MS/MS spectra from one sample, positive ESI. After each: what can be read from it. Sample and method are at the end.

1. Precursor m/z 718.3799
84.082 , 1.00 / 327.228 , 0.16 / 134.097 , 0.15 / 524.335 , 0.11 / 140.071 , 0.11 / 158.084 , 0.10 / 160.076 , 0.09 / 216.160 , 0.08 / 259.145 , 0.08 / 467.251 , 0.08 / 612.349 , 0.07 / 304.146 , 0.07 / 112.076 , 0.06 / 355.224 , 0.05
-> Fragments with one fitting formula: 134.097 C9H12N+, 112.076 C6H10NO+, 84.082 C5H10N+. Often a marker: 84.082 (lysine or pipecolate immonium); isomers are possible. No confident formula. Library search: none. Retention 10.5 min.

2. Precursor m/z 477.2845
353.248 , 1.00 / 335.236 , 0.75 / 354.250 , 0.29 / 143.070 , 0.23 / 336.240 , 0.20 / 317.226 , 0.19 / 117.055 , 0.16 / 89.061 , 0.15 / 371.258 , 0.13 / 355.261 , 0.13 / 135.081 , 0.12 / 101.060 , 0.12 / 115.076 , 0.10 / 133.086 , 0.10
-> Best ion formula, uncertain: C27H41O7+. This ion alone may not settle the call. Confidence 0.72. Retention 10.4 min.
Peak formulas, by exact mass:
m/z 101.060 C5H9O2+
m/z 115.076 C6H11O2+
m/z 117.055 C5H9O3+
m/z 135.081 C9H11O+
m/z 317.226 C24H29+
m/z 353.248 C24H33O2+
m/z 371.258 C24H35O3+

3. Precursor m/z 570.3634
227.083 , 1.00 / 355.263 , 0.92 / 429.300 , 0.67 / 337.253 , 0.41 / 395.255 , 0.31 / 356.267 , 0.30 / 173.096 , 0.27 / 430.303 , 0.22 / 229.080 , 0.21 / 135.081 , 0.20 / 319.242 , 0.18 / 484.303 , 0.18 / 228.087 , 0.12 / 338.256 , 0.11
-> Fragments with one fitting formula: 135.081 C9H11O+. No confident formula. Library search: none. Retention 10.6 min.

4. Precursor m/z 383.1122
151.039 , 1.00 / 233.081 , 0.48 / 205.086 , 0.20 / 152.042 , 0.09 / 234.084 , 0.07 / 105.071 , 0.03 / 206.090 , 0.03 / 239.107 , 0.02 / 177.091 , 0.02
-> Ion C21H19O7+, likely [M+H]+ of C21H18O7; structure open. Confidence 0.87. Retention 10.6 min.
Peak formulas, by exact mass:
m/z 151.039 C8H7O3+
m/z 205.086 C12H13O3+
m/z 233.081 C13H13O4+
Ranked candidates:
0.32 mitorubrin, CC=CC1=CC2=CC(=O)C(C)(OC(=O)c3c(C)cc(O)cc3O)C(=O)C2=CO1 as [M+H]+
0.06 Talaraculone F, Cc1cc(O)cc(O)c1C(=O)OC1C2=COC(C=CCO)=CC2=CC(=O)C1(C)O as [M+H-H2O]+
0.05 Purpurquinone C, CC=CC1=CC2=CC(=O)C(C)(OC(=O)c3c(C)cc(O)cc3O)C(=O)C2(O)CO1 as [M+H-H2O]+
0.57 other

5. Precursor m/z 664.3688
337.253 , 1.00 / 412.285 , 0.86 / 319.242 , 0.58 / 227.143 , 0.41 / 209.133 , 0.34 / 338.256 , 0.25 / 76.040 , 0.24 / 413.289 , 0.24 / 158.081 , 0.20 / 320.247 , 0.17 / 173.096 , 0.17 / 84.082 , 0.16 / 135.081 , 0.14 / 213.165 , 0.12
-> Fragments with one fitting formula: 158.081 C7H12NO3+, 135.081 C9H11O+, 84.082 C5H10N+. Often a marker: 84.082 (lysine or pipecolate immonium); isomers are possible. No confident formula. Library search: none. Retention 10.6 min.

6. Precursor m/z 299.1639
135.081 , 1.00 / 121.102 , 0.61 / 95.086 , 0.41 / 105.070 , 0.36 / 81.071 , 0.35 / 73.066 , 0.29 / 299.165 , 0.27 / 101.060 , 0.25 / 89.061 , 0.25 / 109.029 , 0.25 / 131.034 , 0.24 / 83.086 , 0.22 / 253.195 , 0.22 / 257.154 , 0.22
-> Mass differences fit C2H2O to 257.154. Fragments with one fitting formula: 135.081 C9H11O+, 121.102 C9H13+, 109.029 C6H5O2+, 105.070 C8H9+, 101.060 C5H9O2+, 95.086 C7H11+, 89.061 C4H9O2+, 83.086 C6H11+, 81.071 C6H9+. Often a marker: 89.061 (polyethylene glycol unit); isomers are possible. No confident formula. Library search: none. Retention 10.5 min.

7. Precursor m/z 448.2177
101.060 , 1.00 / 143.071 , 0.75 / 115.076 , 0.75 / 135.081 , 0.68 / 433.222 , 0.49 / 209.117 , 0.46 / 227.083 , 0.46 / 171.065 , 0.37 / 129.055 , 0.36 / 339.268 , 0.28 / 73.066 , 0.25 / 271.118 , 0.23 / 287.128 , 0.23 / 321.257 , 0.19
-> Ion C20H34NO10+, likely [M+NH4]+ of C20H30O10; structure open. Class: Carboxylic acids and derivatives. Confidence 0.89. Retention 10.6 min.
Peak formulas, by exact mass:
m/z 73.066 C4H9O+
m/z 101.060 C5H9O2+
m/z 115.076 C6H11O2+
m/z 129.055 C6H9O3+
m/z 135.081 C9H11O+
m/z 171.065 C8H11O4+
m/z 209.117 C12H17O3+
m/z 271.118 C13H19O6+
m/z 287.128 C17H19O4+

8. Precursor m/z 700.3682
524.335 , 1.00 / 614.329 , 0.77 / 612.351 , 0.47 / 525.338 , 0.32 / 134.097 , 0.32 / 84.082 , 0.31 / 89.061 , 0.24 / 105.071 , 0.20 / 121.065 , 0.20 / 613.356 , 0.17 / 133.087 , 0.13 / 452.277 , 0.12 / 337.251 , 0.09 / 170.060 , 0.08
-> Best ion formula, uncertain: C39H50N5O7+. This scan alone may not settle the call. Retention 10.6 min.

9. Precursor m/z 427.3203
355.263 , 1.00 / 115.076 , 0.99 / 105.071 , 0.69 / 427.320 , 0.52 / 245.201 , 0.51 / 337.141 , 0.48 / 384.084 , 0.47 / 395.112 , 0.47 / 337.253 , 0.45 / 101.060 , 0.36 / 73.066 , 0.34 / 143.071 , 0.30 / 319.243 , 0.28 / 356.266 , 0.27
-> Best ion formula, uncertain: C28H43O3+. This ion alone may not settle the call. Confidence 0.85. Retention 10.5 min.
Peak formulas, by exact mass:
m/z 73.066 C4H9O+
m/z 101.060 C5H9O2+
m/z 105.071 C8H9+
m/z 115.076 C6H11O2+
m/z 337.253 C24H33O+
m/z 355.263 C24H35O2+
m/z 427.320 C28H43O3+ precursor

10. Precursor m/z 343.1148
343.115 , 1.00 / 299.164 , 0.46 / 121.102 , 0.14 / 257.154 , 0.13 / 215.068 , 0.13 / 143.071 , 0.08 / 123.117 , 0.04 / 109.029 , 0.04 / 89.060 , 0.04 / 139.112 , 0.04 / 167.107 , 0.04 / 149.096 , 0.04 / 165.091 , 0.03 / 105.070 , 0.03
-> Best ion formula, uncertain: C17H20NaO6+. This ion alone may not settle the call. Retention 10.5 min.

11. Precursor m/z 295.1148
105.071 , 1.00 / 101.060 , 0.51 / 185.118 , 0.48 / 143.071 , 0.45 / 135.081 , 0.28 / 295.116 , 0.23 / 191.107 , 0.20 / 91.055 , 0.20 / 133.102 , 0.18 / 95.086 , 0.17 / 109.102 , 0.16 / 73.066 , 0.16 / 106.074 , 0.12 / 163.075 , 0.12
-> Fragments with one fitting formula: 135.081 C9H11O+, 133.102 C10H13+, 109.102 C8H13+, 105.071 C8H9+, 101.060 C5H9O2+, 95.086 C7H11+, 91.055 C7H7+, 73.066 C4H9O+. Often a marker: 91.055 (benzyl or tropylium); isomers are possible. Ranked ion formulas (unconfirmed): C13H20NaO6+ (score 0.12, explains 92%). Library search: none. Retention 10.5 min.

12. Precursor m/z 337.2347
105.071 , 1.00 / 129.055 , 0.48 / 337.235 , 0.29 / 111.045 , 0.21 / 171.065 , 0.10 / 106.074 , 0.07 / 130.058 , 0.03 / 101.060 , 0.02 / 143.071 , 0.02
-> Fragments with one fitting formula: 129.055 C6H9O3+, 111.045 C6H7O2+, 105.071 C8H9+. Ranked ion formulas (unconfirmed): C18H34NaO4+ (score 0.21, explains 79%). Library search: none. Retention 10.5 min.

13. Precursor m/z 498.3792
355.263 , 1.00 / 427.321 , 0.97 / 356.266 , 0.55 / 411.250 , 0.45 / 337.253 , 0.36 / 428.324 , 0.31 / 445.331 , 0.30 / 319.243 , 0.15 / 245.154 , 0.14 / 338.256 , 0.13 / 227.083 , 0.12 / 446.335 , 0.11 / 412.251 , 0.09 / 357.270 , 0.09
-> The ion is C28H52NO6+. Some main peaks are unassigned, so the spectrum may be mixed. Retention 10.5 min.

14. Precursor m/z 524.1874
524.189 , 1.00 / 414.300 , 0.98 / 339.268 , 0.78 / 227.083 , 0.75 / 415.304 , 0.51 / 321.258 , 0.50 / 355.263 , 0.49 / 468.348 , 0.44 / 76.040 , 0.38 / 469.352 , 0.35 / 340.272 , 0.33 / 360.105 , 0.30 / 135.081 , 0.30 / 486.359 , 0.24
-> Fragments with one fitting formula: 76.040 C2H6NO2+. No confident formula. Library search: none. Retention 10.5 min.

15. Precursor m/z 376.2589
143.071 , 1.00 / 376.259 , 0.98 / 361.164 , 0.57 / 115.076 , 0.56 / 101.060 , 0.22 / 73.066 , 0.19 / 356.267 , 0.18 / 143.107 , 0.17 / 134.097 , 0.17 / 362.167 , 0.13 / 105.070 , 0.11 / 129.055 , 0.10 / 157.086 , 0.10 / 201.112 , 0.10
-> Ion C21H34N3O3+, likely [M+H]+ of C21H33N3O3; structure open. This scan alone may not settle the call. Confidence 0.76. Retention 10.5 min.
Peak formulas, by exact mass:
m/z 73.066 C4H9O+
m/z 101.060 C5H9O2+
m/z 105.070 C8H9+
m/z 115.076 C6H11O2+
m/z 129.055 C6H9O3+
m/z 134.097 C9H12N+
m/z 143.107 C8H15O2+
m/z 157.086 C8H13O3+
m/z 376.259 C21H34N3O3+ precursor
Ranked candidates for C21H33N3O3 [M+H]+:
0.14 CC(C)(C)C(=O)Nc1cc(NC(=O)C(C)(C)C)cc(NC(=O)C(C)(C)C)c1
0.86 other

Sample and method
Source: Fusarium fujikuroi
Acquired on: Q Exactive
Material: culture extract
Treatment: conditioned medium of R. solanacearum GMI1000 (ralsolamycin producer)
Medium: high-nitrogen ICI medium (60 mM NH4NO3)
Project: Fusarium
